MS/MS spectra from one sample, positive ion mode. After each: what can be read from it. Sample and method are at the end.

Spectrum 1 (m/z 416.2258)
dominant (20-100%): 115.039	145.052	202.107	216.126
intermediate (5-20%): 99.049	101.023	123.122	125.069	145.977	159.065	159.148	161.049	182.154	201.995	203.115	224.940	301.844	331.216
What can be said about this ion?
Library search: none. No confident formula. Low-mass fragments fit 115.039 C5H7O3+. tR 172 s.

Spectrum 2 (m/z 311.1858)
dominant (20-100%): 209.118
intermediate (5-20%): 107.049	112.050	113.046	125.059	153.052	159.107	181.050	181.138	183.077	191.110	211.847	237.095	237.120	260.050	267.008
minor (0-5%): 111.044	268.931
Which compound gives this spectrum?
C17H27O5+; most likely C17H26O5 as [M+H]+. No structure assigned. This scan alone may not settle the call. tR 305 s.
Peak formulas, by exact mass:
- 107.049 C7H7O+
- 125.059 C7H9O2+
- 181.050 C9H9O4+
- 209.118 C12H17O3+

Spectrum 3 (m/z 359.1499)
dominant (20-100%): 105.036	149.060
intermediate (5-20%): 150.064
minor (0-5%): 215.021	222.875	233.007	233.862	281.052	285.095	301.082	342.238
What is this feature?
Ion formula probably C20H23O6+. This ion alone may not settle the call. tR 338 s.
Peak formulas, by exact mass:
- 149.060 C9H9O2+

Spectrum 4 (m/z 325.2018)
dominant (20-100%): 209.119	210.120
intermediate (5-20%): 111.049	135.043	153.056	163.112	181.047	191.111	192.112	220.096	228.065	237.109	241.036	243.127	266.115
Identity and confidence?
Ion formula probably C18H29O5+. This scan alone may not settle the call. tR 349 s.
Peak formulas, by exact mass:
- 135.043 C8H7O2+
- 153.056 C8H9O3+
- 163.112 C11H15O+
- 209.119 C12H17O3+

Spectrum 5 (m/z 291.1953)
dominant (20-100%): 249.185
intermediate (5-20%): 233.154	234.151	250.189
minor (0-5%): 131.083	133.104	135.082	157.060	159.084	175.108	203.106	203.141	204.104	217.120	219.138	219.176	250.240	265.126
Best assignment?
Ion formula probably C18H27O3+. This scan alone may not settle the call. tR 351 s.
Peak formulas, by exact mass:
- 219.138 C14H19O2+ (loss of C4H8O)
- 233.154 C15H21O2+ (loss of C3H6O)
- 249.185 C16H25O2+ (loss of C2H2O)

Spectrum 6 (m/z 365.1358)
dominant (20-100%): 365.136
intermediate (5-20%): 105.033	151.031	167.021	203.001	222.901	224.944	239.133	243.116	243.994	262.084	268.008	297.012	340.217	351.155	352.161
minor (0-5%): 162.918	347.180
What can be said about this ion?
Ion formula probably C20H22NaO5+. This ion alone may not settle the call. tR 376 s.

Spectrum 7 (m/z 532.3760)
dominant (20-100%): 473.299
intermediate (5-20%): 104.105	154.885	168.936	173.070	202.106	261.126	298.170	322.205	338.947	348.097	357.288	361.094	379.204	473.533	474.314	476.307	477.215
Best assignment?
Composition C26H56NNaO6P+; not identified further. This scan alone may not settle the call. tR 404 s.

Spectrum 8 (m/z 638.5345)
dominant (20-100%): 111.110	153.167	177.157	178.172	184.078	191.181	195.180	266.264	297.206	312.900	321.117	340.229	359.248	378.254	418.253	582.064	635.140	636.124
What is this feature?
Ion formula probably C38H72NO6+. Some main peaks are unassigned, so the spectrum may be mixed. tR 444 s.

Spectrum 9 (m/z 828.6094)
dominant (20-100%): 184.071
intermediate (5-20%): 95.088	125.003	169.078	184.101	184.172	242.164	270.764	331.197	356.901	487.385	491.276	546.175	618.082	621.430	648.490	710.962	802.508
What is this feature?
Ion formula probably C46H87NO9P+. tR 457 s.

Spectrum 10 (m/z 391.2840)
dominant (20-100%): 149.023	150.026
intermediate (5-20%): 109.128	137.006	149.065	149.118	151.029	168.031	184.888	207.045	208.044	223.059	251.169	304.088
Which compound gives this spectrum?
Ion formula probably C24H39O4+. tR 509 s.

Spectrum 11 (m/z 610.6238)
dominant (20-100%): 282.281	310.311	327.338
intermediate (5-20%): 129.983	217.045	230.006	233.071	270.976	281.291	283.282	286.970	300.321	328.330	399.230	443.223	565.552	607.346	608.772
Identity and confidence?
Ion formula probably C38H80N3O2+. tR 688 s.

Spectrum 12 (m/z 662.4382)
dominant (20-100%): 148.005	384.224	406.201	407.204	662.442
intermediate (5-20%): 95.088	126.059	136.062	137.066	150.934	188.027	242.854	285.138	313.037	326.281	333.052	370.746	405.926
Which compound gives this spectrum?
Ion formula probably C39H61NNaO6+. tR 729 s.
Peak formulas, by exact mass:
- 136.062 C4H10NO4+
- 326.281 C21H37NNa+
- 406.201 C23H29NNaO4+
- 662.442 C39H61NNaO6+ (precursor)

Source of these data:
Organism: Oculina patagonica
Mass spectrometer: maXis
Treatment: V. mediterranei alone in membrane
Setting: 28 °C
Method: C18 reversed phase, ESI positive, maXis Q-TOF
Material: coral tissue
Dataset: Metabolomes from O. patagonica - V. mediterranei - V. coralliilyticus co-cultures
Tags: Coral, vibrio, Coral bleaching
Accession: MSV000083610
